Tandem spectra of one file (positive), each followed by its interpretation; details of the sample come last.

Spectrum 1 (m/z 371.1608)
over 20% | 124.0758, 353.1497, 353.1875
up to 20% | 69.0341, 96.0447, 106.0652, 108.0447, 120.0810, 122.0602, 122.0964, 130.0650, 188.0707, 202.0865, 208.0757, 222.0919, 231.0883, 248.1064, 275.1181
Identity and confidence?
Tentative composition C20H23N2O5+. (p = 0.58). tR 2.0 min.
Annotated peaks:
69.0341: C4H5O+
96.0447: C5H6NO+
106.0652: C7H8N+
108.0447: C6H6NO+
120.0810: C8H10N+
122.0602: C7H8NO+
122.0964: C8H12N+
124.0758: C7H10NO+
130.0650: C9H8N+
188.0707: C11H10NO2+
202.0865: C12H12NO2+
208.0757: C14H10NO+
222.0919: C15H12NO+
248.1064: C17H14NO+
275.1181: C18H15N2O+ (loss of C2H8O4)
353.1497: C20H21N2O4+ (loss of H2O)

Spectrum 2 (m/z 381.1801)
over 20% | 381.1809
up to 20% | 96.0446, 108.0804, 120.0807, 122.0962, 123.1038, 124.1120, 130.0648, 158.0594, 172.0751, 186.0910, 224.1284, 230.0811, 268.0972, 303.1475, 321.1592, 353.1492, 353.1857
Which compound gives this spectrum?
C22H25N2O4+; most likely C22H24N2O4 as [M+H]+. No structure assigned. (p = 0.86). tR 2.0 min.
Annotated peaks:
96.0446: C5H6NO+
108.0804: C7H10N+
120.0807: C8H10N+
122.0962: C8H12N+
124.1120: C8H14N+
130.0648: C9H8N+
158.0594: C10H8NO+
172.0751: C11H10NO+
186.0910: C12H12NO+
224.1284: C12H18NO3+
230.0811: C13H12NO3+
268.0972: C16H14NO3+
303.1475: C20H19N2O+ (loss of C2H6O3)
321.1592: C20H21N2O2+ (loss of C2H4O2)
353.1492: C20H21N2O4+ (loss of C2H4)
353.1857: C21H25N2O3+ (loss of CO)
381.1809: precursor

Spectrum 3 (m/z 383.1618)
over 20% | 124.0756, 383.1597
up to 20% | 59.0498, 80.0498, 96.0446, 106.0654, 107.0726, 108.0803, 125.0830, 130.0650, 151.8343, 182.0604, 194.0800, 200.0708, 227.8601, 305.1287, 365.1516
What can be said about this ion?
C21H23N2O5+; most likely C21H22N2O5 as [M+H]+. No structure assigned. (p = 0.80). tR 2.1 min.
Annotated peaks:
59.0498: C3H7O+
80.0498: C5H6N+
96.0446: C5H6NO+
106.0654: C7H8N+
108.0803: C7H10N+
124.0756: C7H10NO+
130.0650: C9H8N+
182.0604: C12H8NO+
194.0800: C10H12NO3+
200.0708: C12H10NO2+
305.1287: C19H17N2O2+ (loss of C2H6O3)
365.1516: C21H21N2O4+ (loss of H2O)
383.1597: precursor

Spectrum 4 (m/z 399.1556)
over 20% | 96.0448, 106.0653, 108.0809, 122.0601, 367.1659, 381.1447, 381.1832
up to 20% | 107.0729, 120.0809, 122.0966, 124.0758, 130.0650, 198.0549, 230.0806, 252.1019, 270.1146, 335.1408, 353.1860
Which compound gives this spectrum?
Tentative composition C21H23N2O6+. (p = 0.57). tR 2.0 min.
Annotated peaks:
96.0448: C5H6NO+
106.0653: C7H8N+
108.0809: C7H10N+
120.0809: C8H10N+
122.0601: C7H8NO+
122.0966: C8H12N+
124.0758: C7H10NO+
130.0650: C9H8N+
198.0549: C12H8NO2+
230.0806: C13H12NO3+
252.1019: C16H14NO2+
335.1408: C20H19N2O3+ (loss of CH2O2 + H2O)
381.1447: C21H21N2O5+ (loss of H2O)

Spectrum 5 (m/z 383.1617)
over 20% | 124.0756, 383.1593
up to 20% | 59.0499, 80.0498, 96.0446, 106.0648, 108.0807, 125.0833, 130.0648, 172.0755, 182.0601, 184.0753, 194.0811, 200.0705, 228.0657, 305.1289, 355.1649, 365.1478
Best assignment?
C21H23N2O5+; most likely C21H22N2O5 as [M+H]+. No structure assigned. (p = 0.81). tR 2.0 min.
Annotated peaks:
59.0499: C3H7O+
80.0498: C5H6N+
96.0446: C5H6NO+
106.0648: C7H8N+
108.0807: C7H10N+
124.0756: C7H10NO+
130.0648: C9H8N+
172.0755: C11H10NO+
182.0601: C12H8NO+
184.0753: C12H10NO+
194.0811: C10H12NO3+
200.0705: C12H10NO2+
228.0657: C13H10NO3+
305.1289: C19H17N2O2+ (loss of C2H6O3)
355.1649: C20H23N2O4+ (loss of CO)
365.1478: C21H21N2O4+ (loss of H2O)
383.1593: precursor

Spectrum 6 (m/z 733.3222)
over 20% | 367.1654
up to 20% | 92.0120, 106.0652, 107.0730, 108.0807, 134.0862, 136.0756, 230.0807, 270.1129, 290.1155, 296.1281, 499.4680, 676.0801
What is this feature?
Possibly a dimer of the ion at 367.1654. Small ions: 108.0807 C7H10N+, 106.0652 C7H8N+. tR 2.1 min.

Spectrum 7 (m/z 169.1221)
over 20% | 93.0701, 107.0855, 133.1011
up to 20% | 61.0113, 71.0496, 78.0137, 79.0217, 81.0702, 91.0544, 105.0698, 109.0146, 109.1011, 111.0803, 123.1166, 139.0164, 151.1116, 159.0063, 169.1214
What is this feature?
C10H17O2+; most likely C10H16O2 as [M+H]+. No structure assigned. (p = 0.82). tR 2.1 min.
Annotated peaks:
71.0496: C4H7O+ (loss of C6H10O)
81.0702: C6H9+ (loss of C4H8O2)
91.0544: C7H7+ (loss of C3H10O2)
93.0701: C7H9+ (loss of C3H8O2)
105.0698: C8H9+ (loss of C2H8O2)
107.0855: C8H11+ (loss of C2H6O2)
109.1011: C8H13+ (loss of C2H4O2)
111.0803: C7H11O+ (loss of C3H6O)
123.1166: C9H15+ (loss of CH2O2)
133.1011: C10H13+ (loss of 2 H2O)
151.1116: C10H15O+ (loss of H2O)
169.1214: precursor

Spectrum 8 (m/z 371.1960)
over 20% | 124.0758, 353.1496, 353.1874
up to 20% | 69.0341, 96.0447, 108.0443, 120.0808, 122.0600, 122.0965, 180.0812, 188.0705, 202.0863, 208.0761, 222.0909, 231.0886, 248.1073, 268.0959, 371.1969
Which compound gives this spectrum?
Tentative composition C21H27N2O4+. This scan alone may not settle the call. (p = 0.82). tR 1.9 min.
Annotated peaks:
69.0341: C4H5O+
96.0447: C5H6NO+
108.0443: C6H6NO+
120.0808: C8H10N+
122.0600: C7H8NO+
122.0965: C8H12N+
124.0758: C7H10NO+
180.0812: C13H10N+
188.0705: C11H10NO2+
202.0863: C12H12NO2+
208.0761: C14H10NO+
222.0909: C15H12NO+
268.0959: C16H14NO3+
353.1874: C21H25N2O3+ (loss of H2O)
371.1969: precursor

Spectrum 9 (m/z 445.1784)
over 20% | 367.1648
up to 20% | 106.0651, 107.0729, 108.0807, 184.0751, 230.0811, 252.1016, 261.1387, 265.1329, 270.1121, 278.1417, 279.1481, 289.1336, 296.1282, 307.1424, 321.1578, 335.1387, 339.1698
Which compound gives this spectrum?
Small ions: 108.0807 C7H10N+, 106.0651 C7H8N+. tR 2.1 min.

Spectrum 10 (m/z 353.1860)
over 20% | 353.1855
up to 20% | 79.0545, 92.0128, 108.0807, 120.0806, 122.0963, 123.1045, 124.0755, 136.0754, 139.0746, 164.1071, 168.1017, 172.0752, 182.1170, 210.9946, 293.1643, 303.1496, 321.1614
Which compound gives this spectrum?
C21H25N2O3+; most likely C21H24N2O3 as [M+H]+. No structure assigned. (p = 0.85). tR 2.0 min.
Annotated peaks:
79.0545: C6H7+
108.0807: C7H10N+
120.0806: C8H10N+
122.0963: C8H12N+
124.0755: C7H10NO+
136.0754: C8H10NO+
139.0746: C8H11O2+
164.1071: C10H14NO+
168.1017: C9H14NO2+
172.0752: C11H10NO+
182.1170: C10H16NO2+
293.1643: C19H21N2O+ (loss of C2H4O2)
303.1496: C20H19N2O+ (loss of CH6O2)
321.1614: C20H21N2O2+ (loss of CH4O)
353.1855: precursor

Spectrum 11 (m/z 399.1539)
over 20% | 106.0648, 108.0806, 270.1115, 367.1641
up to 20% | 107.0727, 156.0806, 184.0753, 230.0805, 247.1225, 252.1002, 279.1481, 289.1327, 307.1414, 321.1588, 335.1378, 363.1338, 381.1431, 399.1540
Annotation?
C21H23N2O6+; most likely C21H22N2O6 as [M+H]+. No structure assigned. (p = 0.98). tR 2.2 min.
Annotated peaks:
106.0648: C7H8N+
108.0806: C7H10N+
156.0806: C11H10N+
230.0805: C13H12NO3+
247.1225: C17H15N2+
252.1002: C16H14NO2+
270.1115: C16H16NO3+
279.1481: C18H19N2O+
289.1327: C19H17N2O+
321.1588: C20H21N2O2+ (loss of CH2O4)
335.1378: C20H19N2O3+ (loss of CH2O2 + H2O)
363.1338: C21H19N2O4+ (loss of 2 H2O)
381.1431: C21H21N2O5+ (loss of H2O)
399.1540: precursor

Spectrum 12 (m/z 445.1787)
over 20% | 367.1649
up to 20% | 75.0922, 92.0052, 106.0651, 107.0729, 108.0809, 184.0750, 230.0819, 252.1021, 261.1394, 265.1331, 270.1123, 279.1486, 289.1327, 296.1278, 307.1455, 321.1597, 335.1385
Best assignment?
Tentative formulas, best first: C23H29N2O5S+ (97% of fragment height). Small ions: 108.0809 C7H10N+, 106.0651 C7H8N+. tR 2.2 min.

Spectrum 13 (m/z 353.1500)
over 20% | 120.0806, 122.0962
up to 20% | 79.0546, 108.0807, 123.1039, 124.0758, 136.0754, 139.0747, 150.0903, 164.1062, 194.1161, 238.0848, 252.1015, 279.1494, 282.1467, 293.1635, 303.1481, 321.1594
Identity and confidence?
Tentative composition C20H21N2O4+. Possibly formed in the source. (p = 0.72). tR 2.0 min.
Annotated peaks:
79.0546: C6H7+
108.0807: C7H10N+
120.0806: C8H10N+
122.0962: C8H12N+
124.0758: C7H10NO+
136.0754: C8H10NO+
139.0747: C8H11O2+
164.1062: C10H14NO+
238.0848: C15H12NO2+
252.1015: C16H14NO2+

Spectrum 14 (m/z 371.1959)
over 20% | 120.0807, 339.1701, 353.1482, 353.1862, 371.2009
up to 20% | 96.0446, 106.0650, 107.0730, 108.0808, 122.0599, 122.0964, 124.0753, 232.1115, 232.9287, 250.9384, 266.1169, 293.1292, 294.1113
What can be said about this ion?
Tentative composition C21H27N2O4+. (p = 0.83). tR 2.0 min.
Annotated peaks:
96.0446: C5H6NO+
106.0650: C7H8N+
108.0808: C7H10N+
120.0807: C8H10N+
122.0599: C7H8NO+
122.0964: C8H12N+
124.0753: C7H10NO+
266.1169: C17H16NO2+
293.1292: C18H17N2O2+ (loss of C3H10O2)
294.1113: C18H16NO3+ (loss of C3H11NO)
339.1701: C20H23N2O3+ (loss of CH4O)
353.1862: C21H25N2O3+ (loss of H2O)

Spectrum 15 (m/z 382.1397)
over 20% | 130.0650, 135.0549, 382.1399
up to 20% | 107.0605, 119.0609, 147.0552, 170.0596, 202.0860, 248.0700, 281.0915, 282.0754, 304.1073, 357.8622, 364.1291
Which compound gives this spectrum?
Tentative formulas, best first: C20H20N3O5+ (95% of fragment height). If right, neutral C20H19N3O5, [M+H]+. Assuming C20H20N3O5+: fragments: 364.1291 C20H18N3O4+, 304.1073 C18H14N3O2+, 282.0754 C16H12NO4+, 281.0915 C16H13N2O3+, 248.0700 C16H10NO2+, 202.0860 C12H12NO2+, 170.0596 C11H8NO+, 147.0552 C8H7N2O+, 135.0549 C7H7N2O+, 130.0650 C9H8N+, 119.0609 C7H7N2+, 107.0605 C6H7N2+. tR 2.3 min.

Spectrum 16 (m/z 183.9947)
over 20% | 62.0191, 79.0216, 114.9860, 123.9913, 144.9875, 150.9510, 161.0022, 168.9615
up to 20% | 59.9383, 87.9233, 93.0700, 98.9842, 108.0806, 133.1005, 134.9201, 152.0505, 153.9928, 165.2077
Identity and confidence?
Likely inorganic or metal-containing ion. (p = 0.80). tR 2.1 min.

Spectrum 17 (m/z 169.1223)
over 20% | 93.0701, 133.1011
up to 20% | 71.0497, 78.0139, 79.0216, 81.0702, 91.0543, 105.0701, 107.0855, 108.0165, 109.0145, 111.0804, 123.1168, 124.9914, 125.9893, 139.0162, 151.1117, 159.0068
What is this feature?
C10H17O2+; most likely C10H16O2 as [M+H]+. No structure assigned. (p = 0.82). tR 2.2 min.
Annotated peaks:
71.0497: C4H7O+ (loss of C6H10O)
81.0702: C6H9+ (loss of C4H8O2)
91.0543: C7H7+ (loss of C3H10O2)
93.0701: C7H9+ (loss of C3H8O2)
105.0701: C8H9+ (loss of C2H8O2)
107.0855: C8H11+ (loss of C2H6O2)
111.0804: C7H11O+ (loss of C3H6O)
123.1168: C9H15+ (loss of CH2O2)
133.1011: C10H13+ (loss of 2 H2O)
151.1117: C10H15O+ (loss of H2O)

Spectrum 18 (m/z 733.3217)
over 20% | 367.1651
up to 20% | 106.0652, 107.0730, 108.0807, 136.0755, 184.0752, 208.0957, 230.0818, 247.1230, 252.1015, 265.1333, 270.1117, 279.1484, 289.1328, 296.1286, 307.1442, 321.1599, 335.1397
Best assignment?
Possibly a dimer of the ion at 367.1651. Small ions: 108.0807 C7H10N+, 106.0652 C7H8N+. tR 2.1 min.

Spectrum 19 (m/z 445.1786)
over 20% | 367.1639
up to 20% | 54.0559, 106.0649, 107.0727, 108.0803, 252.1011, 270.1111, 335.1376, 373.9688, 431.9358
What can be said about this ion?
Tentative formulas, best first: C23H29N2O5S+ (82% of fragment height). Small ions: 106.0649 C7H8N+. tR 2.2 min.

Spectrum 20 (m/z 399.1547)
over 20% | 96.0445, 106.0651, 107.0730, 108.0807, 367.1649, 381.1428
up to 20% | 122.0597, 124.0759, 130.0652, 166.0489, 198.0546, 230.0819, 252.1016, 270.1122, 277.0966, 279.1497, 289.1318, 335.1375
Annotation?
C21H23N2O6+; most likely C21H22N2O6 as [M+H]+. No structure assigned. (p = 0.96). tR 2.0 min.
Annotated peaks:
96.0445: C5H6NO+
106.0651: C7H8N+
108.0807: C7H10N+
122.0597: C7H8NO+
124.0759: C7H10NO+
130.0652: C9H8N+
166.0489: C8H8NO3+
198.0546: C12H8NO2+
230.0819: C13H12NO3+
252.1016: C16H14NO2+
270.1122: C16H16NO3+
277.0966: C17H13N2O2+
279.1497: C18H19N2O+
289.1318: C19H17N2O+
335.1375: C20H19N2O3+ (loss of CH2O2 + H2O)
381.1428: C21H21N2O5+ (loss of H2O)

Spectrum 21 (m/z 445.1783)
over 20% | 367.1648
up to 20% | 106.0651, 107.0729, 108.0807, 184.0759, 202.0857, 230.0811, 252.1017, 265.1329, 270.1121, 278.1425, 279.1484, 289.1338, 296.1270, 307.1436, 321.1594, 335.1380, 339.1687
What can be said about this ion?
Small ions: 108.0807 C7H10N+, 106.0651 C7H8N+. tR 2.0 min.

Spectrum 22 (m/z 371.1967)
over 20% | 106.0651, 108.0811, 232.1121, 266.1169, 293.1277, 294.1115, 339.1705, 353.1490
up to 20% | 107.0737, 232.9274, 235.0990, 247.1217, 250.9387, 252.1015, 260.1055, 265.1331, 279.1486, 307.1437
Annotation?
C21H27N2O4+; most likely C21H26N2O4 as [M+H]+. No structure assigned. (p = 0.99). tR 2.1 min.
Annotated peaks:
106.0651: C7H8N+
108.0811: C7H10N+
252.1015: C16H14NO2+
260.1055: C18H14NO+
265.1331: C17H17N2O+
266.1169: C17H16NO2+
279.1486: C18H19N2O+ (loss of C3H8O3)
293.1277: C18H17N2O2+ (loss of C3H10O2)
294.1115: C18H16NO3+ (loss of C3H11NO)
307.1437: C19H19N2O2+ (loss of C2H8O2)
339.1705: C20H23N2O3+ (loss of CH4O)
Possible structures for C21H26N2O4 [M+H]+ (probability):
CC=C1CNC2CC1C(C(=O)OC)C13CC(OC)OC21Nc1ccccc13: 0.16
CC=C1CNC2CC1C(CO)(C(=O)OC)C13COCC21Nc1ccccc13: 0.04
other: 0.80

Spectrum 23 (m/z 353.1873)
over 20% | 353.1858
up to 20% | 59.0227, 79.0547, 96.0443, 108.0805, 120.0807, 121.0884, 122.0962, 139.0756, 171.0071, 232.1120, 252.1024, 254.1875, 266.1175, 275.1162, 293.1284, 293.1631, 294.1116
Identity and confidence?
C21H25N2O3+; most likely C21H24N2O3 as [M+H]+. No structure assigned. (p = 0.83). tR 2.0 min.
Annotated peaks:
79.0547: C6H7+
96.0443: C5H6NO+
108.0805: C7H10N+
120.0807: C8H10N+
122.0962: C8H12N+
139.0756: C8H11O2+
232.1120: C17H14N+
252.1024: C16H14NO2+
266.1175: C17H16NO2+ (loss of C4H9NO)
275.1162: C18H15N2O+ (loss of C3H10O2)
293.1284: C18H17N2O2+ (loss of C3H8O)
293.1631: C19H21N2O+ (loss of C2H4O2)
294.1116: C18H16NO3+ (loss of C3H9N)
353.1858: precursor

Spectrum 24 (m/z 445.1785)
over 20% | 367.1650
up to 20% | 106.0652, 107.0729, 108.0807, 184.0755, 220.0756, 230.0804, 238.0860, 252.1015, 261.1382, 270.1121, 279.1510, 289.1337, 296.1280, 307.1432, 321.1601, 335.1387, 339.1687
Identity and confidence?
Tentative formulas, best first: C23H29N2O5S+ (100% of fragment height). Small ions: 108.0807 C7H10N+, 106.0652 C7H8N+. tR 2.1 min.

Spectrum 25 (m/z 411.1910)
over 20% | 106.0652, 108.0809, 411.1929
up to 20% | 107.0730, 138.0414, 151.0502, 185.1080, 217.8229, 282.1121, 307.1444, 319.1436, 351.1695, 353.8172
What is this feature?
[M+H]+ of C23H26N2O5, probably Picraline, CC=C1CN2C3CC45c6ccccc6NC4(O3)C2CC1C5(COC(C)=O)C(=O)OC. (p = 0.86). tR 2.1 min.
Annotated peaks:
106.0652: C7H8N+
108.0809: C7H10N+
151.0502: C7H7N2O2+
185.1080: C12H13N2+
282.1121: C17H16NO3+
307.1444: C19H19N2O2+
319.1436: C20H19N2O2+ (loss of C3H8O3)
351.1695: C21H23N2O3+ (loss of C2H4O2)
411.1929: precursor
Possible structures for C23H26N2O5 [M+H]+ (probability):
Picraline, CC=C1CN2C3CC45c6ccccc6NC4(O3)C2CC1C5(COC(C)=O)C(=O)OC: 0.86
other: 0.14

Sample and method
Acquired on: LTQ Orbitrap
Preparation in this study: Purified compounds analysed on an LTQ Orbitrap in positive mode.
Sample: method: LTQ Orbitrap, positive mode; material: purified plant natural compounds; run type: standard
Study: MSMS-Chooser-[PF077-STDS-01]
MassIVE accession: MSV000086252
